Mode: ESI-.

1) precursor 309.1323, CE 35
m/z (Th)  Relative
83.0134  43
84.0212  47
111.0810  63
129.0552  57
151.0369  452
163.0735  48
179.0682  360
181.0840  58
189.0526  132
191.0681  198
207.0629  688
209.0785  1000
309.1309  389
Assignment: Tentative composition C14H22NaO6-. Another ion of the same compound would help confirm this. (p = 0.80). Retention 7.0 min.
Peak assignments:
309.1309 C14H22NaO6- (precursor)
209.0785 C9H14NaO4- (loss of C5H8O2)
207.0629 C9H12NaO4- (loss of C5H10O2)
191.0681 C9H12NaO3- (loss of C5H10O3)
189.0526 C9H10NaO3- (loss of C5H12O3)
181.0840 C8H14NaO3- (loss of C6H8O3)
179.0682 C8H12NaO3- (loss of C6H10O3)
163.0735 C8H12NaO2- (loss of C6H10O4)
151.0369 C6H8NaO3- (loss of C8H14O3)
129.0552 C6H9O3- (loss of C8H13NaO3)
111.0810 C7H11O- (loss of C7H11NaO5)
83.0134 C4H3O2-

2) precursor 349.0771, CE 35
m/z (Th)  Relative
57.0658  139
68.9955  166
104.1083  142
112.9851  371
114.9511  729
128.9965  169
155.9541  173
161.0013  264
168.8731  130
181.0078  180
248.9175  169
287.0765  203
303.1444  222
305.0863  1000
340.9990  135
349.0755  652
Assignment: Tentative composition C13H17O11-. Another ion of the same compound would help confirm this. Much of the strong signal is not assigned to this ion. Retention 7.0 min.

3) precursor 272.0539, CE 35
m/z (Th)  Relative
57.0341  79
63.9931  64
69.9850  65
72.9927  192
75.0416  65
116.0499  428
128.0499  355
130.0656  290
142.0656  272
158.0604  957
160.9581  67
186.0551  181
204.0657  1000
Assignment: Tentatively Indolelactic acid, O=C(O)C(O)Cc1c[nH]c2ccccc12 or a related isomer (C11H11NO3, [M-H+HCOONa]-). Likely class: Indoles and derivatives. Another ion of the same compound would help confirm this. (p = 0.54). Retention 7.1 min.
Peak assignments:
204.0657 C11H10NO3- (loss of CHNaO2)
186.0551 C11H8NO2- (loss of CH3NaO3)
158.0604 C10H8NO- (loss of C2H3NaO4)
142.0656 C10H8N- (loss of C2H3NaO5)
130.0656 C9H8N- (loss of C3H3NaO5)
128.0499 C9H6N- (loss of C3H5NaO5)
116.0499 C8H6N- (loss of C4H5NaO5)
72.9927 C2HO3- (loss of C10H10NNaO2)
57.0341 C3H5O-

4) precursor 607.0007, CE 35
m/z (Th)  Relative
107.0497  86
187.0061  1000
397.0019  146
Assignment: Formula candidates: C17H20O20PS- (93% of fragment height). Retention 7.3 min.

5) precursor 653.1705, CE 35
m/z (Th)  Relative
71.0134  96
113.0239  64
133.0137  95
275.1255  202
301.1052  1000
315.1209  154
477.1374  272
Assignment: The ion is C27H34NaO17-. Another ion of the same compound would help confirm this. Retention 7.5 min.

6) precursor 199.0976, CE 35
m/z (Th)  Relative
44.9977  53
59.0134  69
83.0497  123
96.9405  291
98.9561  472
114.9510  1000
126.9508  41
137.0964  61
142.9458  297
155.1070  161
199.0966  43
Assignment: Tentative composition C10H15O4-. Much of the strong signal is not assigned to this ion. The spectrum may be mixed. Retention 7.5 min.

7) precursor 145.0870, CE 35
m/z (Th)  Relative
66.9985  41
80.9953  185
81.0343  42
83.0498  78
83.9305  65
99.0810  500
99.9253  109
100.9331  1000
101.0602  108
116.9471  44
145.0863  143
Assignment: The ion is C7H13O3-. Much of the strong signal is not assigned to this ion. The spectrum may be mixed. Retention 7.6 min.

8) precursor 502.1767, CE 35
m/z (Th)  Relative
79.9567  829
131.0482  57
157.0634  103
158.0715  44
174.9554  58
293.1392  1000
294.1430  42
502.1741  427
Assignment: Not annotated. Retention 7.6 min.

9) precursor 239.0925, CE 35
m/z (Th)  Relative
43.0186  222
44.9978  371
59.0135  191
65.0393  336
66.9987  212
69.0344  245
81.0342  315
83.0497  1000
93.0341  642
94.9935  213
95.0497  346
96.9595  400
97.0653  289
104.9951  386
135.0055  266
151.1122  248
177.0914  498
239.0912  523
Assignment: Ion C12H15O5-, likely [M-H]- of C12H16O5; structure open. (p = 0.73). Retention 7.7 min.
Peak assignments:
239.0912 C12H15O5- (precursor)
177.0914 C11H13O2- (loss of CH2O3)
151.1122 C10H15O- (loss of C2O4)
97.0653 C6H9O- (loss of C6H6O4)
95.0497 C6H7O- (loss of C6H8O4)
93.0341 C6H5O- (loss of C6H10O4)
83.0497 C5H7O- (loss of C7H8O4)
81.0342 C5H5O- (loss of C7H10O4)
69.0344 C4H5O- (loss of C8H10O4)
65.0393 C5H5- (loss of C7H10O5)
59.0135 C2H3O2- (loss of C10H12O3)
44.9978 CHO2- (loss of C11H14O3)
43.0186 C2H3O- (loss of C10H12O4)

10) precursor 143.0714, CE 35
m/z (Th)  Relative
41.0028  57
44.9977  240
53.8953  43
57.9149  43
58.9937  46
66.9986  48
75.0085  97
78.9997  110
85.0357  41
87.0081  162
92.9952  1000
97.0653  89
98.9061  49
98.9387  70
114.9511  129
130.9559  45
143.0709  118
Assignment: The ion is C7H11O3-. Much of the strong signal is not assigned to this ion. Retention 7.7 min.

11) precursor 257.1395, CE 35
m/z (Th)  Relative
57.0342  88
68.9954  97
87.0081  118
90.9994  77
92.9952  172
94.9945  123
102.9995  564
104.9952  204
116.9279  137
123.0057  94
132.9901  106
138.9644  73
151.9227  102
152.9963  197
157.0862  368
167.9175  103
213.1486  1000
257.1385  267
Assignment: Tentative composition C13H21O5-. Retention 7.8 min.

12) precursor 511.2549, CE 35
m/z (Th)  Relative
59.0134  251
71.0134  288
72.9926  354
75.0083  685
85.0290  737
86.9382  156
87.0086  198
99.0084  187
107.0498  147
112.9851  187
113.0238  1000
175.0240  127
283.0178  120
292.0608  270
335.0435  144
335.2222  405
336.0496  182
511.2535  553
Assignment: Tentative composition C26H39O10-. (p = 0.79). Retention 7.9 min.
Peak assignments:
511.2535 C26H39O10- (precursor)
175.0240 C6H7O6-
113.0238 C5H5O3-
107.0498 C7H7O-
99.0084 C4H3O3-
87.0086 C3H3O3-
85.0290 C4H5O2-
75.0083 C2H3O3-
72.9926 C2HO3-
71.0134 C3H3O2-
59.0134 C2H3O2-

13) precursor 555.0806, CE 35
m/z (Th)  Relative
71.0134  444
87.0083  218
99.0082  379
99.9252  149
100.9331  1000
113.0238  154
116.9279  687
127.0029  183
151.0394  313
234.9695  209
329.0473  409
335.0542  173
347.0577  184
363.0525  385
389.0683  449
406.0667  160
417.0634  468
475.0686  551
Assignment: Reads as inorganic or metal-containing ion. A better scan would help confirm this. (p = 0.78). Retention 8.0 min.

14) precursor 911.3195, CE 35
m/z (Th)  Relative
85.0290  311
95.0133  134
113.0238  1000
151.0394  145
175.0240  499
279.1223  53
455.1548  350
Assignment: Tentative composition C42H55O22-. (p = 0.78). Retention 8.0 min.
Peak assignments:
455.1548 C21H27O11-
279.1223 C15H19O5-
175.0240 C6H7O6-
151.0394 C8H7O3-
113.0238 C5H5O3-
95.0133 C5H3O2-
85.0290 C4H5O2-

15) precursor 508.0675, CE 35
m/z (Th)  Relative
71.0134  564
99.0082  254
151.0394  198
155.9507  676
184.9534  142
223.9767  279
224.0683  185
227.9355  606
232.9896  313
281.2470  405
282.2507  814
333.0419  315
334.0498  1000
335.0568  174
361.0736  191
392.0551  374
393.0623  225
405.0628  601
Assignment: Reads as metal adduct ion. (p = 0.52). Retention 8.0 min.

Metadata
Organism or sample type: Homo sapiens
Instrument: Thermo Orbitrap Fusion Lumos Tribrid
Method: reversed-phase negative
Clinical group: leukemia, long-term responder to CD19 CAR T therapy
Material: bone marrow serum
Time: day 28 after CAR T infusion
Treatment: CD19 CAR T cell therapy
This injection: sample source: Bone marrow serum
Title: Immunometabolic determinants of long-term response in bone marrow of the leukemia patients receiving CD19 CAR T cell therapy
